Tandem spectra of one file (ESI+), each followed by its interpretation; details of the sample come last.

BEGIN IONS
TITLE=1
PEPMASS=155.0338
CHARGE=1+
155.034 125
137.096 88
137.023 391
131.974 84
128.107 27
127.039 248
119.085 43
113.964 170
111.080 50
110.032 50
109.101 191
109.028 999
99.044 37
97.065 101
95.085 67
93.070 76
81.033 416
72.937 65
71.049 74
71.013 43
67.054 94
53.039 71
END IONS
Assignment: C7H7O4+; most likely C7H6O4 as [M+H]+. No structure assigned. (p = 0.88). RT 2.5 min.
Peak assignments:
- 53.039: C4H5+
- 67.054: C5H7+ loss of C2O4
- 71.013: C3H3O2+ loss of C4H4O2
- 71.049: C4H7O+ loss of C3O3
- 81.033: C5H5O+ loss of C2H2O3
- 109.028: C6H5O2+ loss of CH2O2
- 127.039: C6H7O3+ loss of CO
- 137.023: C7H5O3+ loss of H2O
- 155.034: C7H7O4+ precursor

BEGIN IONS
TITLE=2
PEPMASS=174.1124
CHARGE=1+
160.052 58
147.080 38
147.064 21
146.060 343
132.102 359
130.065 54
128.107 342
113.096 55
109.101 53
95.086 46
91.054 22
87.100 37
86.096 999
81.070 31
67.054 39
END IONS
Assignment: Tentatively N-acetyl-l-leucine, CC(=O)NC(CC(C)C)C(=O)O or a related isomer (C8H15NO3, [M+H]+). Class: Carboxylic acids and derivatives. (p = 0.62). RT 2.5 min.
Peak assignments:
- 86.096: C5H12N+ loss of C3H4O3
- 95.086: C7H11+ loss of CH5NO3
- 113.096: C7H13O+ loss of CH3NO2
- 128.107: C7H14NO+ loss of CH2O2
- 132.102: C6H14NO2+ loss of C2H2O
Ranked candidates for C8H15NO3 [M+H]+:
- N-acetyl-l-leucine, CC(=O)NC(CC(C)C)C(=O)O (0.62)
- N-Acetyl-allo-isoleucine, CCC(C)C(NC(C)=O)C(=O)O (0.06)
- N-acetyl-d-norleucine, CCCCC(NC(C)=O)C(=O)O (0.06)
- not listed (0.26)

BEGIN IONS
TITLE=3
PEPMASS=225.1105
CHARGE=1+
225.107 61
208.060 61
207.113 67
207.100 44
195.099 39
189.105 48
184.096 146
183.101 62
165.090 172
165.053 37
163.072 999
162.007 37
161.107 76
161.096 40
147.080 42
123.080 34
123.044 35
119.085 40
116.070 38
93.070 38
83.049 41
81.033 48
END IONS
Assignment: Mass differences fit C2H4O2 to 165.090. Small ions: 161.107 C10H13N2+. Formula: undetermined. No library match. RT 2.5 min.

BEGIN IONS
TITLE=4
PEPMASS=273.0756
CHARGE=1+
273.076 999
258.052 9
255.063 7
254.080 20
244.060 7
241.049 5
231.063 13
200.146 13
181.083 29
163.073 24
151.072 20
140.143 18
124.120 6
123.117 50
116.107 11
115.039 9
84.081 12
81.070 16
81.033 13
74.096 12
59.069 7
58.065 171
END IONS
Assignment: Best ion formula, uncertain: C15H13O5+. RT 2.5 min.

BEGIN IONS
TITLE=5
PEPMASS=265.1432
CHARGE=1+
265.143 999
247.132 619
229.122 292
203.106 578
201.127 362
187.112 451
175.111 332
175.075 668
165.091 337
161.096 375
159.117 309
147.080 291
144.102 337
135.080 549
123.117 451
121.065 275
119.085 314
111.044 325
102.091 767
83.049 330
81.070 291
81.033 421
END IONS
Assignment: C15H21O4+; most likely C15H20O4 as [M+H]+. No structure assigned. (p = 0.84). RT 2.5 min.
Peak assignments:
- 81.033: C5H5O+
- 81.070: C6H9+
- 83.049: C5H7O+
- 111.044: C6H7O2+
- 119.085: C9H11+
- 121.065: C8H9O+
- 123.117: C9H15+
- 135.080: C9H11O+
- 147.080: C10H11O+
- 159.117: C12H15+
- 161.096: C11H13O+
- 165.091: C10H13O2+
- 175.075: C11H11O2+ loss of C4H10O2
- 175.111: C12H15O+ loss of C3H6O3
- 187.112: C13H15O+ loss of C2H6O3
- 201.127: C14H17O+ loss of CH2O2 + H2O
- 203.106: C13H15O2+ loss of C2H6O2
- 229.122: C15H17O2+ loss of 2 H2O
- 247.132: C15H19O3+ loss of H2O
- 265.143: C15H21O4+ precursor

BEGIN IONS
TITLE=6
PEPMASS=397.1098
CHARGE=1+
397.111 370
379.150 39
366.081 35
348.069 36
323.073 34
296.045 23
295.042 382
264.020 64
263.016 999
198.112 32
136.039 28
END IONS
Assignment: Best ion formula, uncertain: C16H22NaO10+. (p = 0.51). RT 2.5 min.
Peak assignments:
- 263.016: C10H8NaO7+
- 295.042: C11H12NaO8+
- 397.111: C16H22NaO10+ precursor

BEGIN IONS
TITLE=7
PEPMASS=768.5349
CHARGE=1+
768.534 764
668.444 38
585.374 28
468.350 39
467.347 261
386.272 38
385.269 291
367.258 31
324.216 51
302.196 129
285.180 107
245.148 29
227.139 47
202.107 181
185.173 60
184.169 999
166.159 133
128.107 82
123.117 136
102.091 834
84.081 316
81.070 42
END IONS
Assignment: Small ions: 166.159 C11H20N+, 128.107 C7H14NO+, 123.117 C9H15+, 102.091 C5H12NO+, 84.081 C5H10N+. Commonly read as 84.081 (lysine or pipecolate immonium), though other structures fit. Formula: undetermined. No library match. RT 2.6 min.

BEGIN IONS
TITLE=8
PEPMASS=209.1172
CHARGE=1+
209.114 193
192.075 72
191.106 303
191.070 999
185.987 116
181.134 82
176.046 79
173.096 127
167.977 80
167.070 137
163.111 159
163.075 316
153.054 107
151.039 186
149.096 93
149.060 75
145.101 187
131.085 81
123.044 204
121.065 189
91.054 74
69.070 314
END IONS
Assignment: Ion formula C12H17O3+; adduct and structure open. (p = 1.00). RT 2.6 min.
Peak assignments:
- 69.070: C5H9+
- 91.054: C7H7+
- 121.065: C8H9O+ loss of C4H8O2
- 123.044: C7H7O2+ loss of C5H10O
- 131.085: C10H11+ loss of C2H6O3
- 145.101: C11H13+ loss of CH2O2 + H2O
- 149.060: C9H9O2+ loss of C3H8O
- 149.096: C10H13O+ loss of C2H4O2
- 151.039: C8H7O3+ loss of C4H10
- 153.054: C8H9O3+ loss of C4H8
- 163.075: C10H11O2+ loss of C2H6O
- 163.111: C11H15O+ loss of CH2O2
- 167.070: C9H11O3+ loss of C3H6
- 173.096: C12H13O+ loss of 2 H2O
- 191.106: C12H15O2+ loss of H2O

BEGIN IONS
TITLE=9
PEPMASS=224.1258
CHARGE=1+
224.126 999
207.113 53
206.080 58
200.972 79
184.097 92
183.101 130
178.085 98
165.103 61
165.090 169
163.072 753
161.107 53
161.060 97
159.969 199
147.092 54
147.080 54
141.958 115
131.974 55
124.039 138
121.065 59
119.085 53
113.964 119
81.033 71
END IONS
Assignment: Best ion formula, uncertain: C10H19NNaO3+. Another ion of the same compound would help confirm this. RT 2.6 min.

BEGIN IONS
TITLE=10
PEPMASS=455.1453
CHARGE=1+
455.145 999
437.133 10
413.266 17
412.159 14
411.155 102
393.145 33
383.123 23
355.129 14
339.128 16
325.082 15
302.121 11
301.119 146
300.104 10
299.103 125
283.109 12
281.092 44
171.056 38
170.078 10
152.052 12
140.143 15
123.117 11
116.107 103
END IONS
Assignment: C18H28N2NaO8S+; most likely C18H28N2O8S as [M+Na]+. No structure assigned. (p = 0.81). RT 2.6 min.
Peak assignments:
- 116.107: C6H14NO+
- 123.117: C9H15+
- 140.143: C9H18N+
- 152.052: C8H10NS+
- 170.078: C6H13NNaO3+
- 283.109: C11H20N2NaO3S+
- 325.082: C12H18N2NaO5S+
- 339.128: C14H22NNaO7+•
- 355.129: C14H24N2NaO5S+
- 393.145: C17H26N2NaO5S+ loss of CH2O3
- 411.155: C17H28N2NaO6S+ loss of CO2
- 437.133: C18H26N2NaO7S+ loss of H2O
- 455.145: C18H28N2NaO8S+ precursor

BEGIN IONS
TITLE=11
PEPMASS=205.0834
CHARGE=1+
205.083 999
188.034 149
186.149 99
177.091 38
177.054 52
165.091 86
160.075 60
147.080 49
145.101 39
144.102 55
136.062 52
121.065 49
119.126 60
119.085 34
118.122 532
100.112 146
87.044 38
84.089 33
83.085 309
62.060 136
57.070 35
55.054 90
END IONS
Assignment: Best ion formula, uncertain: C10H14NaO3+. This scan alone may not settle the call. RT 2.6 min.

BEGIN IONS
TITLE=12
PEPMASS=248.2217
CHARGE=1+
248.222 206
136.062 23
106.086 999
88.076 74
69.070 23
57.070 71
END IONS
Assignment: C13H30NO3+; most likely C13H29NO3 as [M+H]+. No structure assigned. Class: Organonitrogen compounds. (p = 0.81). RT 2.7 min.
Peak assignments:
- 57.070: C4H9+
- 88.076: C4H10NO+
- 106.086: C4H12NO2+
- 248.222: C13H30NO3+ precursor

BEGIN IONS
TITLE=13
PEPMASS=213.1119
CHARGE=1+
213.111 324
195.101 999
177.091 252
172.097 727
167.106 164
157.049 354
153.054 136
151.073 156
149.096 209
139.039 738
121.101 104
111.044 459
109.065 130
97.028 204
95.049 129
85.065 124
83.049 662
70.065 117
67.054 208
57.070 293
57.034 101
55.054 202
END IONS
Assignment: Mass differences fit H2O to 195.101, 2 H2O to 177.091, C4H8 to 157.049, CH2O2 + H2O to 149.096. Small ions: 172.097 C8H14NO3+, 157.049 C7H9O4+, 153.054 C8H9O3+, 149.096 C10H13O+, 139.039 C7H7O3+, 121.101 C9H13+, 111.044 C6H7O2+, 109.065 C7H9O+, 97.028 C5H5O2+, 95.049 C6H7O+, 85.065 C5H9O+, 83.049 C5H7O+, 70.065 C4H8N+, 67.054 C5H7+, 57.070 C4H9+, 57.034 C3H5O+, 55.054 C4H7+. Formula: undetermined. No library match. RT 2.7 min.

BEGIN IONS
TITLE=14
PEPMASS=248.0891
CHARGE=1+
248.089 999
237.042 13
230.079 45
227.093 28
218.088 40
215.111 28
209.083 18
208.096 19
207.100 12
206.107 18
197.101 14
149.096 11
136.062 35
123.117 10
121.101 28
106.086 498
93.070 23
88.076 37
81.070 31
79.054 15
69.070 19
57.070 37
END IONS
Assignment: C11H15NNaO4+; most likely C11H15NO4 as [M+Na]+. No structure assigned. (p = 0.82). RT 2.7 min.
Peak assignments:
- 57.070: C4H9+
- 81.070: C6H9+
- 88.076: C4H10NO+
- 93.070: C7H9+
- 106.086: C4H12NO2+
- 121.101: C9H13+
- 230.079: C11H13NNaO3+ loss of H2O
- 248.089: C11H15NNaO4+ precursor

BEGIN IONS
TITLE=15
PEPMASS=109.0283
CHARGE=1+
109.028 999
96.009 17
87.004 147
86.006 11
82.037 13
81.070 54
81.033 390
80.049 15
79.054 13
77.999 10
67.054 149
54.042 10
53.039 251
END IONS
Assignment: Tentatively 5-Hydroxymethyl-2-furancarboxaldehyde, O=Cc1ccc(CO)o1 or a related isomer (C6H6O3, [M+H-H2O]+). (p = 0.55). RT 2.7 min.
Peak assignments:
- 53.039: C4H5+ loss of C2O2
- 81.033: C5H5O+ loss of CO
- 109.028: C6H5O2+ precursor
Ranked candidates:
- 5-Hydroxymethyl-2-furancarboxaldehyde, O=Cc1ccc(CO)o1 as [M+H-H2O]+ (0.27)
- 1,4-benzoquinone, O=C1C=CC(=O)C=C1 as [M+H]+ (0.04)
- not listed (0.69)

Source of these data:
Organism or sample type: Alternaria
Mass spectrometer: Q Exactive
Study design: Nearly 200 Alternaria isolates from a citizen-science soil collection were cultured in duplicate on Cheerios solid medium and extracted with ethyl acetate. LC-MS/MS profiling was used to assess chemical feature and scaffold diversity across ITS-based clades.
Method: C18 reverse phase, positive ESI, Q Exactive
Extract: ethyl acetate
Time: 3 weeks
Material: fungal culture extract
Title: Chemical and Genetic Fungal Diversity
Tags: LCMS, ALTERNARIA
